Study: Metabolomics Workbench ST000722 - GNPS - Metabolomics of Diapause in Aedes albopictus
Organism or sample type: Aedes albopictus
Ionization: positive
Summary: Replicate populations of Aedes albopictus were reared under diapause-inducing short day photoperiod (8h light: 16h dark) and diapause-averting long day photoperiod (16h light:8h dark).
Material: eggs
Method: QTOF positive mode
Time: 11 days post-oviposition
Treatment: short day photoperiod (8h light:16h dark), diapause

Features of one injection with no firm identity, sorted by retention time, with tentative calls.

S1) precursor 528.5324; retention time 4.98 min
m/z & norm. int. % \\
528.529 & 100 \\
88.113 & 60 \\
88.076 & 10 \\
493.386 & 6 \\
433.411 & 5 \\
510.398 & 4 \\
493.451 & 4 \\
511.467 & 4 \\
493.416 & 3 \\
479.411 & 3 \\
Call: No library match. Ranked ion formulas (unconfirmed): C33H70NO3+ 0.14. By mass alone: 88.113 C5H14N+, 88.076 C4H10NO+.

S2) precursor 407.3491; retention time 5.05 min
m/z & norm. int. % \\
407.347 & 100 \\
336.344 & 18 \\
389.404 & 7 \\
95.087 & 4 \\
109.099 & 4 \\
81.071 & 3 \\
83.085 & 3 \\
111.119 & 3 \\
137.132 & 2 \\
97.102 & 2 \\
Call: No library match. No confident formula. By mass alone: 137.132 C10H17+, 97.102 C7H13+, 83.085 C6H11+, 81.071 C6H9+.

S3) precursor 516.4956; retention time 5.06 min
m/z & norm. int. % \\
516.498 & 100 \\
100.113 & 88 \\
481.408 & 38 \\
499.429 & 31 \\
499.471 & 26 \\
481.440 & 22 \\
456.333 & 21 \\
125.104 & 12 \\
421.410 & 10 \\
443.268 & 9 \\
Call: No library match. No confident formula. Neutral losses: NH3 to 499.471. By mass alone: 100.113 C6H14N+.
